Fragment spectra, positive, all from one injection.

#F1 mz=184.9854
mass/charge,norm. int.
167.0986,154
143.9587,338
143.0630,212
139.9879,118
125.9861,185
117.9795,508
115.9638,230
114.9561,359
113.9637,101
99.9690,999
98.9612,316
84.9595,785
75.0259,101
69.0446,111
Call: Likely inorganic or metal-containing ion. Confidence 0.80. Retention time: 417 s.

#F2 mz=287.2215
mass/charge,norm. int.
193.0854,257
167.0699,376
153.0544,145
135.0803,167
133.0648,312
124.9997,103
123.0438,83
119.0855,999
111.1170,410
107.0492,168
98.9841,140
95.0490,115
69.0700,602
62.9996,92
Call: Tentatively 2,2,4-Trimethyl-1,3-pentadienol diisobutyrate, CC(C)C(=O)OCC(C)(C)C(OC(=O)C(C)C)C(C)C or a related isomer (C16H30O4, [M+H]+). Confidence 0.58. Retention time: 418 s.
Annotated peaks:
- 69.0700 = C5H9+
- 95.0490 = C6H7O+
- 107.0492 = C7H7O+
- 111.1170 = C8H15+
- 119.0855 = C9H11+
- 123.0438 = C7H7O2+
- 133.0648 = C9H9O+
- 135.0803 = C9H11O+
Possible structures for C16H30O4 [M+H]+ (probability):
- 2,2,4-Trimethyl-1,3-pentadienol diisobutyrate, CC(C)C(=O)OCC(C)(C)C(OC(=O)C(C)C)C(C)C: 35%
- none of these: 65%

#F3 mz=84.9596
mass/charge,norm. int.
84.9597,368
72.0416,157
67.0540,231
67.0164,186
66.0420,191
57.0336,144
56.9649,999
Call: Precursor loses CO to 56.9649. Formula: undetermined. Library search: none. Retention time: 419 s.

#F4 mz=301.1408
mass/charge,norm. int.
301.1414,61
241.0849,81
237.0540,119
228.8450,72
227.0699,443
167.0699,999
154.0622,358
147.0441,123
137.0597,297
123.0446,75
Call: Best ion formula, uncertain: C16H22NaO4+. Confidence 0.68. Retention time: 419 s.
Annotated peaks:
- 123.0446 = C7H7O2+
- 137.0597 = C8H9O2+
- 147.0441 = C9H7O2+
- 154.0622 = C8H10O3+•
- 167.0699 = C9H11O3+
- 301.1414 = precursor

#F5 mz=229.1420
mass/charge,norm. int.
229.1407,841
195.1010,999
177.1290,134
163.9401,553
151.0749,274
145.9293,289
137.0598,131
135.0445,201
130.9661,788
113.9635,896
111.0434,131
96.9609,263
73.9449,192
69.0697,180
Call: Likely inorganic or metal-containing ion. This scan alone may not settle the call. Confidence 0.78. Retention time: 420 s.

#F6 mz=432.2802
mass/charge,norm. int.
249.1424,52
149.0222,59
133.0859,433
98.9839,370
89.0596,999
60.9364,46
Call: Likely Nonaethylene glycol, OCCOCCOCCOCCOCCOCCOCCOCCOCCO (C18H38O10, [M+NH4]+). Confidence 0.88. Retention time: 420 s.
Annotated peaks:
- 89.0596 = C4H9O2+ from *CCOCCO
- 133.0859 = C6H13O3+ from *CCOCCOCCO
- 149.0222 = C8H5O3+
Possible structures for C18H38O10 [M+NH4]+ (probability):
- Nonaethylene glycol, OCCOCCOCCOCCOCCOCCOCCOCCOCCO: 88%
- none of these: 12%

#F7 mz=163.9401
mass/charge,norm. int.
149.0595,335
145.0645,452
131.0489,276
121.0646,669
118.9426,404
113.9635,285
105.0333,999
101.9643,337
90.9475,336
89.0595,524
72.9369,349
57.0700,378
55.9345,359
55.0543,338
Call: Likely inorganic or metal-containing ion. Confidence 0.80. Retention time: 421 s.

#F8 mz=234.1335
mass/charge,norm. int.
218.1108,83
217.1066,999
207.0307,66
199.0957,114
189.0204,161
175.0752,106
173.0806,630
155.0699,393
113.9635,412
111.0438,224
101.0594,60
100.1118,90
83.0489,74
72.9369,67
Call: [M+NH4]+ of C10H16O5; best candidate, uncertain: Lactone G (AA-DEG), O=C1CCCCC(=O)OCCOCCO1. Confidence 0.52. Retention time: 421 s.
Annotated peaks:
- 83.0489 = C5H7O+
- 101.0594 = C5H9O2+
- 111.0438 = C6H7O2+
- 155.0699 = C8H11O3+ loss of C2H9NO2
- 173.0806 = C8H13O4+ loss of C2H7NO
- 199.0957 = C10H15O4+ loss of H2O + NH3
- 217.1066 = C10H17O5+ loss of NH3
Possible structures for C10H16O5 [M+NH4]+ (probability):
- Lactone G (AA-DEG), O=C1CCCCC(=O)OCCOCCO1: 52%
- none of these: 48%

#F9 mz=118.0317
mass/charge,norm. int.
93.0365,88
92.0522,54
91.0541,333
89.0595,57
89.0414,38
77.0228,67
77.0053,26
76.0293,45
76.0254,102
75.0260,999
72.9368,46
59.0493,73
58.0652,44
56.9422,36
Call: Reads as aluminium adduct ion (AlC2H7N2O2+). Confidence 0.63. Retention time: 423 s.

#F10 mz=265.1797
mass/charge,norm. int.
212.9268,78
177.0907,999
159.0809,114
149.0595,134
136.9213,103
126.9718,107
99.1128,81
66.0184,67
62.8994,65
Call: Best ion formula, uncertain: C16H25O3+. Confidence 0.73. Retention time: 424 s.
Annotated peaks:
- 149.0595 = C9H9O2+
- 177.0907 = C11H13O2+ loss of C5H12O
Possible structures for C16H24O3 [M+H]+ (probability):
- CC(C)(C)CC(C)(C)c1cc(C=O)c(O)c(CO)c1: 20%
- none of these: 80%

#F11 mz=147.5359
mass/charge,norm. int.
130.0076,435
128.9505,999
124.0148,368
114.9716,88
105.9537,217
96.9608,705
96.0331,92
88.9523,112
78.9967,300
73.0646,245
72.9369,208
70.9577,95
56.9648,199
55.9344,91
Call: Formula: undetermined. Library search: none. Retention time: 425 s.

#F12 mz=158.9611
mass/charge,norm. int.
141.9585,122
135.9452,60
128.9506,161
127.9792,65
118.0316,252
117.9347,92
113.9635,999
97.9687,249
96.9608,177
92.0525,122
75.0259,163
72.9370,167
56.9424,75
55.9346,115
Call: Likely inorganic or metal-containing ion. Confidence 0.80. Retention time: 426 s.

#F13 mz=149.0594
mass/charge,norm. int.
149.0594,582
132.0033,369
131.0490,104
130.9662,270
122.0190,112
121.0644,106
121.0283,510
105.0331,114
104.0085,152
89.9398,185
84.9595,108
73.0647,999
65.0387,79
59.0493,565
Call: The ion is C9H9O2+. Retention time: 427 s.

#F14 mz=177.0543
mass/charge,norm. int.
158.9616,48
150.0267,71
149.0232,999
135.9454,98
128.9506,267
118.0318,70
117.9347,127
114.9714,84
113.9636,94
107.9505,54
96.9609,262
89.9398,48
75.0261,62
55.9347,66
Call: [M+H-H2O]+ of C10H10O4; best candidate, uncertain: Monoethyl phthalate, CCOC(=O)c1ccccc1C(=O)O. Confidence 0.52. Retention time: 427 s.
Annotated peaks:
- 149.0232 = C8H5O3+ loss of C2H4
Possible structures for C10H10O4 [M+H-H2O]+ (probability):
- Monoethyl phthalate, CCOC(=O)c1ccccc1C(=O)O: 52%
- none of these: 48%

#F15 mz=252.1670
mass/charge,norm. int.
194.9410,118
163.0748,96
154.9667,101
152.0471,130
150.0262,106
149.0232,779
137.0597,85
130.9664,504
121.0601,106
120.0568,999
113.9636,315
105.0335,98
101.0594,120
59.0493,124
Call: By mass alone: 59.0493 C3H7O+. Formula: undetermined. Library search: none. Retention time: 427 s.

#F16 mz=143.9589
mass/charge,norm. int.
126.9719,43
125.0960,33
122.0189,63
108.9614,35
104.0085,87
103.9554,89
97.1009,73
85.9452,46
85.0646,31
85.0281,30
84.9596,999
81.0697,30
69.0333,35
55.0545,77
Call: Formula: undetermined. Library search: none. Retention time: 428 s.

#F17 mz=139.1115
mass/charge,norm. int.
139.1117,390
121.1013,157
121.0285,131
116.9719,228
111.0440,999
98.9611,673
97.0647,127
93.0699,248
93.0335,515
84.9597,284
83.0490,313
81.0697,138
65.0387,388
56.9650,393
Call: The ion is C9H15O+. Much of the strong signal is not assigned to this ion. Retention time: 430 s.

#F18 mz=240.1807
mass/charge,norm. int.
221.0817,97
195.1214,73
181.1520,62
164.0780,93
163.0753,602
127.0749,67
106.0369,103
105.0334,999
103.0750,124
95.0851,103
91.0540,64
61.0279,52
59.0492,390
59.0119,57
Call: The ion is C10H26NO5+. Retention time: 431 s.

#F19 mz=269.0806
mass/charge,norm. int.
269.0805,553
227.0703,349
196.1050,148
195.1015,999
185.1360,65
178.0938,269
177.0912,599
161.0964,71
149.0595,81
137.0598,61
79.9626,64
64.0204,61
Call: Best ion formula, uncertain: C16H13O4+. This scan alone may not settle the call. Retention time: 432 s.

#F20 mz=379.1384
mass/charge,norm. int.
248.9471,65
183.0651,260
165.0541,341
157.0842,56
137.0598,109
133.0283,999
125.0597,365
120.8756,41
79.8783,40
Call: Ranked ion formulas (unconfirmed): C19H23O8+ (77% of fragment height). If C19H23O8+: main product ions: 183.0651 C9H11O4+, 165.0541 C9H9O3+, 137.0598 C8H9O2+, 133.0283 C8H5O2+, 125.0597 C7H9O2+. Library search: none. Retention time: 438 s.

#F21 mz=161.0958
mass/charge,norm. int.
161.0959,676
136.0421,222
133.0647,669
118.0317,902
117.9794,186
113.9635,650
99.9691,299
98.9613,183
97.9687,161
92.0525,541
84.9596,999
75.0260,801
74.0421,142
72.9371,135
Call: Best ion formula, uncertain: C11H13O+. Another ion of the same compound would help confirm this. Much of the strong signal is not assigned to this ion. Retention time: 439 s.

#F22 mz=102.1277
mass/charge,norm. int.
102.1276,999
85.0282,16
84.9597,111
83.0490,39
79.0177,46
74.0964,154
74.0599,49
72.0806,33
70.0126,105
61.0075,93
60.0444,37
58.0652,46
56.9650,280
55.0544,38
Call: The ion is C6H16N+. Retention time: 440 s.

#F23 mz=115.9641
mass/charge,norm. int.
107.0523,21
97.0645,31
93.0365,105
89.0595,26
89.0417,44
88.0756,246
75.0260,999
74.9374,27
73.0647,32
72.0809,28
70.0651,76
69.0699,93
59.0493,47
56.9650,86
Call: Formula: undetermined. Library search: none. Retention time: 443 s.

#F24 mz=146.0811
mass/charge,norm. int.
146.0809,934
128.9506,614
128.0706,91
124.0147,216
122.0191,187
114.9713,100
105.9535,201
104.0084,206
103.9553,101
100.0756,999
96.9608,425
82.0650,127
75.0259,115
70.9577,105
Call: Ion C6H12NO3+, likely [M+H]+ of C6H11NO3; structure open. Much of the strong signal is not assigned to this ion. Retention time: 449 s.

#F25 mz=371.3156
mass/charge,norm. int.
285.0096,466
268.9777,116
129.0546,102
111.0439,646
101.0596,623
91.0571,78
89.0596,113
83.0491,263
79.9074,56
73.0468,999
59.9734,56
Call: Likely siloxane background ion. Confidence 0.95. Retention time: 449 s.

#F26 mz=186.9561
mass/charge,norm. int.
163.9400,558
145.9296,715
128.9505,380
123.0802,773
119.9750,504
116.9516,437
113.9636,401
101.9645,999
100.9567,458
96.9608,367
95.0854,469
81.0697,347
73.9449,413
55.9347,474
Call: Likely inorganic or metal-containing ion. Confidence 0.80. Retention time: 452 s.

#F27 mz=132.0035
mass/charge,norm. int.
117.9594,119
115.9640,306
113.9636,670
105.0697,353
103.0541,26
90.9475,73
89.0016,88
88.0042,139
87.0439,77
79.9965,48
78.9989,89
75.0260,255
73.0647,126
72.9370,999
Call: Formula: undetermined. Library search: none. Retention time: 452 s.

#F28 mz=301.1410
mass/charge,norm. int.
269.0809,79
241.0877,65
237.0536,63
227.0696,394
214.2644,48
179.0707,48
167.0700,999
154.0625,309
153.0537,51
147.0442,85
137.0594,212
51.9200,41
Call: Best ion formula, uncertain: C16H22NaO4+. Confidence 0.68. Retention time: 452 s.
Annotated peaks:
- 137.0594 = C8H9O2+
- 147.0442 = C9H7O2+
- 153.0537 = C8H9O3+
- 154.0625 = C8H10O3+•
- 167.0700 = C9H11O3+
- 179.0707 = C10H11O3+

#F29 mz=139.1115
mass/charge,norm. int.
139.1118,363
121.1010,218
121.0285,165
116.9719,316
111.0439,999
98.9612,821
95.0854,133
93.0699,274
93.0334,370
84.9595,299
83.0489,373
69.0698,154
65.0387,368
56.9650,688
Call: The ion is C9H15O+. Much of the strong signal is not assigned to this ion. Retention time: 452 s.

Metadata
Listed for the study as a whole: Aspergillaceae sp., Meruliaceae sp.
Instrument: Q Exactive Plus
Study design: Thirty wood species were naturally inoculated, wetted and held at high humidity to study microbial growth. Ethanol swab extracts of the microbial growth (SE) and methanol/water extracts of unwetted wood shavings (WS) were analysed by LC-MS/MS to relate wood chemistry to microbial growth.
Run details: material: unwetted wood shavings; extract: 50/50 methanol/water
Title: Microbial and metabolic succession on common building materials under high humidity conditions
